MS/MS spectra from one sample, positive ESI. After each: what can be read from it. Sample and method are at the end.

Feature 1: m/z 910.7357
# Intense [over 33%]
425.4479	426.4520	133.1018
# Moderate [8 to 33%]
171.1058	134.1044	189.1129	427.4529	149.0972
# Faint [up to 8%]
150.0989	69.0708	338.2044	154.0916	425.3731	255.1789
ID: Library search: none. No confident formula. It comes off at 17.1 min.

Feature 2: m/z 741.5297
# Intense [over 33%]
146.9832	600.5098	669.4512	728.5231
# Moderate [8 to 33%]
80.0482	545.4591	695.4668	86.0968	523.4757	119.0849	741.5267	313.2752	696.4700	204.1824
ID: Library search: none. No confident formula. Mass differences fit C2H7N to 696.4700, C2H8NO4P to 600.5098. It comes off at 16.5 min.

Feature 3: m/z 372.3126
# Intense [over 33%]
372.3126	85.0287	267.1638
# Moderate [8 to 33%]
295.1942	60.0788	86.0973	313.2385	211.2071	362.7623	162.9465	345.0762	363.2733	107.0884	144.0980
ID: Composition C21H42NO4+; not identified further. It comes off at 15.3 min.

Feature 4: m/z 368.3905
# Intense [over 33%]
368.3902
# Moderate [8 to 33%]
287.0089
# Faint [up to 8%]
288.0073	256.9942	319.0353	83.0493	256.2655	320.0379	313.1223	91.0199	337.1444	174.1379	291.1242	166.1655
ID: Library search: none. No confident formula. It comes off at 15.1 min.

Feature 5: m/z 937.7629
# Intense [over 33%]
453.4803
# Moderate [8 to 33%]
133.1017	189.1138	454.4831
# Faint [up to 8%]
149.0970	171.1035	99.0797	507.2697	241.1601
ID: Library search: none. No confident formula. It comes off at 17.1 min.

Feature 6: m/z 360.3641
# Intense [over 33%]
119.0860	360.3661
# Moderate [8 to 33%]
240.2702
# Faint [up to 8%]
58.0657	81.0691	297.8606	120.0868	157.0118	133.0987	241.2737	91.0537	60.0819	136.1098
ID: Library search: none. Candidate ion formulas, none certain: C25H46N+ (score 0.83, explains 55%). If C25H46N+: peaks explained: 240.2702 C16H34N+, 119.0860 C9H11+, 81.0691 C6H9+, 58.0657 C3H8N+. It comes off at 15.9 min.

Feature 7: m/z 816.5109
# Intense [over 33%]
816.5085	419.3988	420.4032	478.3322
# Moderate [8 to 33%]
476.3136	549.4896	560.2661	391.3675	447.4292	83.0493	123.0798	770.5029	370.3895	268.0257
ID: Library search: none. No confident formula. Mass differences fit CH2O2 to 770.5029. It comes off at 17.9 min.

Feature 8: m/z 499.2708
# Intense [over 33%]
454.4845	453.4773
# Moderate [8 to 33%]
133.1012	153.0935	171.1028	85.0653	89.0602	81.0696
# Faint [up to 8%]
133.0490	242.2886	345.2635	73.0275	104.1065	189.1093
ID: Ion formula probably C29H39O7+. Some main peaks are unassigned, so the spectrum may be mixed. It comes off at 16.1 min.

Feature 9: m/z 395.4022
# Intense [over 33%]
395.4001 [precursor]	58.0649 [C3H8N+]	84.0808 [C5H10N+]
# Moderate [8 to 33%]
322.3114 [C21H40NO+ (C4H11N lost)]	378.3717 [C25H48NO+ (NH3 lost)]	123.1171 [C9H15+]	279.1999
# Faint [up to 8%]
72.0874	185.0131	104.1066 [C5H14NO+]	215.0331	233.9478	256.2617 [C16H34NO+]	59.0299
ID: Ion formula probably C25H51N2O+. Confidence 0.83. It comes off at 16.2 min.
Structure candidates for C25H50N2O [M+H]+, most likely first: N-(2,2,6,6-tetramethylpiperidin-4-yl)hexadecanamide, CCCCCCCCCCCCCCCC(=O)NC1CC(C)(C)NC(C)(C)C1 14%; CCC(C)(CC)CC(C)(C(=O)NC1CC(C)(C)NC(C)(C)C1)C(C)(CC)CC 5%; something else 81%

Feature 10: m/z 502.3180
# Intense [over 33%]
133.1016 [C10H13+]	149.0971 [C10H13O+]	171.1028 [C9H15O3+]	189.1120 [C9H17O4+]	85.0636 [C5H9O+]	153.0901 [C9H13O2+]
# Moderate [8 to 33%]
111.0797 [C7H11O+]	91.0566	69.0325 [C4H5O+]	398.2662	97.0666	147.0788	237.1621 [C18H21+]	169.0897
ID: [M+NH4]+ of C29H40O6, probably CCCc1ccc(C2OC(C(O)CO)C3OC(c4ccc(CCC)cc4)OC(CCC)C3O2)cc1. Class: Benzene and substituted derivatives. Confidence 0.75. It comes off at 18.1 min.
Structure candidates for C29H40O6 [M+NH4]+, most likely first: CCCc1ccc(C2OC(C(O)CO)C3OC(c4ccc(CCC)cc4)OC(CCC)C3O2)cc1 75%; something else 25%

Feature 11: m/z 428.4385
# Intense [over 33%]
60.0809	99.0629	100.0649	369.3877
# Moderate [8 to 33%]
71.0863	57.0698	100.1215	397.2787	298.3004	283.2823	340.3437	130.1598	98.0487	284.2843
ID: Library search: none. No confident formula. It comes off at 18.0 min.

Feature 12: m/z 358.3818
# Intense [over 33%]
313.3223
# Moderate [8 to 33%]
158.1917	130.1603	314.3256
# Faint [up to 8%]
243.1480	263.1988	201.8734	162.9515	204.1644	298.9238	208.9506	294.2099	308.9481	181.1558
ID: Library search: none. No confident formula. Mass differences fit C2H7N to 313.3223. It comes off at 18.0 min.

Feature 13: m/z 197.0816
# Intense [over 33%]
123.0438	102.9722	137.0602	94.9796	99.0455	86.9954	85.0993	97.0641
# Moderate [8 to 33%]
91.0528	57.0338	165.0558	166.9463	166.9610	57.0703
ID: Composition C10H13O4+; not identified further. It comes off at 15.0 min.

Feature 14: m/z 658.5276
# Intense [over 33%]
497.3855 [C29H53O6+]	57.0698 [C4H9+]
# Moderate [8 to 33%]
498.3902	89.0591	87.0459	99.1182 [C7H15+]	144.0768
# Faint [up to 8%]
302.1106	545.8828	93.0697 [C7H9+]	433.2237	553.7852	604.8362	597.0389
ID: Tentatively CCCCC(CC)C(=O)OCC(COC(=O)C(CC)CCCC)(COC(=O)C(CC)CCCC)COC(=O)C(CC)CCCC (C37H68O8, [M+NH4]+). Class: Carboxylic acids and derivatives. Confidence 0.68. It comes off at 15.3 min.
Structure candidates for C37H68O8 [M+NH4]+, most likely first: CCCCC(CC)C(=O)OCC(COC(=O)C(CC)CCCC)(COC(=O)C(CC)CCCC)COC(=O)C(CC)CCCC 68%; something else 32%

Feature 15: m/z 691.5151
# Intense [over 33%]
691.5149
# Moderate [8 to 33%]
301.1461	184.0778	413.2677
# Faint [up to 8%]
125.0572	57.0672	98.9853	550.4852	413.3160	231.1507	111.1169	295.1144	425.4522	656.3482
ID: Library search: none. No confident formula. It comes off at 15.8 min.

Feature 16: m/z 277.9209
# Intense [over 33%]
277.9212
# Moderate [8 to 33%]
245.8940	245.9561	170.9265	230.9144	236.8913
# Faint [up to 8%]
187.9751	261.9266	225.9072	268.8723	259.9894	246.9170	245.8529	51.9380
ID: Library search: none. No confident formula. Mass differences fit CH4O to 245.8940. It comes off at 18.5 min.

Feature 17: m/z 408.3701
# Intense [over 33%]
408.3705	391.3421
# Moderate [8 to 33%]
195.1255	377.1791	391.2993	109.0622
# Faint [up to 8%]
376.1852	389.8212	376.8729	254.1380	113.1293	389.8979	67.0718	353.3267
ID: Ion formula probably C22H50NO5+. A better scan would help confirm this. It comes off at 15.3 min.

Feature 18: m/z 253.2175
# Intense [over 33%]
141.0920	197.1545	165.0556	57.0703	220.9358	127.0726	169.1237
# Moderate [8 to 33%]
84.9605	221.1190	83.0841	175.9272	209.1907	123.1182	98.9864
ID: Ion formula probably C16H29O2+. Some main peaks are unassigned, so the spectrum may be mixed. It comes off at 15.1 min.

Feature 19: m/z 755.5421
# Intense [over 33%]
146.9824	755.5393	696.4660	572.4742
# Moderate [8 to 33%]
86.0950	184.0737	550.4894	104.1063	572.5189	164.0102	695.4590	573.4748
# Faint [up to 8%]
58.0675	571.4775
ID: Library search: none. No confident formula. Mass differences fit C3H9N to 696.4660. It comes off at 15.7 min.

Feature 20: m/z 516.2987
# Intense [over 33%]
189.1127 [C9H17O4+]	133.1015 [C10H13+]	85.0648 [C5H9O+]	171.1005 [C9H15O3+]	147.0794 [C10H11O+]	153.0921 [C9H13O2+]
# Moderate [8 to 33%]
99.0807 [C6H11O+]	127.0766 [C7H11O2+]	83.0862 [C6H11+]	97.0651 [C6H9O+]	85.0306	71.0513	111.0793 [C7H11O+]	89.0592
ID: Likely formula C29H38O7 ([M+NH4]+, ion C29H42NO7+). Confidence 0.88. It comes off at 16.0 min.

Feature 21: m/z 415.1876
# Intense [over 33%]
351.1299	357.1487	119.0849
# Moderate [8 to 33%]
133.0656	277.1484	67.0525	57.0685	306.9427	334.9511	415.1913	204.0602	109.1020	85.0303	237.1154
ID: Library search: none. No confident formula. It comes off at 15.0 min.

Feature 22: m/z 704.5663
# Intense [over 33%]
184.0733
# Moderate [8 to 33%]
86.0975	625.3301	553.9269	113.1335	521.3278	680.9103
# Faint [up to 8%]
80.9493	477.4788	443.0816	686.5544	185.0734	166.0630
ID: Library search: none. No confident formula. It comes off at 16.8 min.

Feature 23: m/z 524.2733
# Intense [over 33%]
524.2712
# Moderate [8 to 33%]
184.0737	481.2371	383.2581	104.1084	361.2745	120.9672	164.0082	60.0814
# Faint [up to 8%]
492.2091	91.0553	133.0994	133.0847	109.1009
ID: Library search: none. No confident formula. It comes off at 17.0 min.

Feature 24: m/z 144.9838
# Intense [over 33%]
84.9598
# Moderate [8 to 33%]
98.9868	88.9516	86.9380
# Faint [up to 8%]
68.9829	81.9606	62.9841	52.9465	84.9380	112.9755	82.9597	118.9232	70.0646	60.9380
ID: Likely inorganic or metal-containing ion. Confidence 0.80. It comes off at 18.1 min.

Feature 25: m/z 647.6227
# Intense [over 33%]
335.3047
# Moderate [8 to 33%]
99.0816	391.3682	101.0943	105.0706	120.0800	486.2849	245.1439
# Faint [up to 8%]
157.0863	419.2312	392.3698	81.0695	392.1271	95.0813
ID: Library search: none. No confident formula. It comes off at 18.0 min.

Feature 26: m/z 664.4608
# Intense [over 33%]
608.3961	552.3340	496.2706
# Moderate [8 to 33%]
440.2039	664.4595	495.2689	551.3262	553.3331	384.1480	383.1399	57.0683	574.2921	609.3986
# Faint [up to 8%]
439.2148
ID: Tentatively Tris(2,4-di-tert-butylphenyl)phosphate, CC(C)(C)c1ccc(OP(=O)(Oc2ccc(C(C)(C)C)cc2C(C)(C)C)Oc2ccc(C(C)(C)C)cc2C(C)(C)C)c(C(C)(C)C)c1 (C42H63O4P, [M+H]+). The selected precursor is its M+1 isotope peak. Confidence 0.64. It comes off at 17.3 min.

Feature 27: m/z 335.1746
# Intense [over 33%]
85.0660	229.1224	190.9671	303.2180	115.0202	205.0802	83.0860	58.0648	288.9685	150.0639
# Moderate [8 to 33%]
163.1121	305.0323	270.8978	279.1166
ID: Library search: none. No confident formula. It comes off at 14.9 min.

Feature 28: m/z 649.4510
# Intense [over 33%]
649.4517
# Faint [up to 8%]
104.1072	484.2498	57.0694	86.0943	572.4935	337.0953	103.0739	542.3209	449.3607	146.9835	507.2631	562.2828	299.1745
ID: Composition C32H66NaO11+; not identified further. Another ion of the same compound would help confirm this. It comes off at 17.3 min.

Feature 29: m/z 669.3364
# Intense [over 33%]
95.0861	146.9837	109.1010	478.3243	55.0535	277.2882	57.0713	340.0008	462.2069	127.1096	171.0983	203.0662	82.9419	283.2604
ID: Ion formula probably C30H53O16+. It comes off at 17.4 min.

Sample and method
Organism: Mus musculus
MS platform: 6545 Q-TOF LC/MS
Health: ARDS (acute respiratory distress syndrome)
Treatment: LPS, no vesicle treatment
Extract: chloroform-methanol-water (1:3:1)
Latitude and longitude as deposited: 40.00 N, 83.02 W
Material: bronchoalveolar lavage fluid
Dataset: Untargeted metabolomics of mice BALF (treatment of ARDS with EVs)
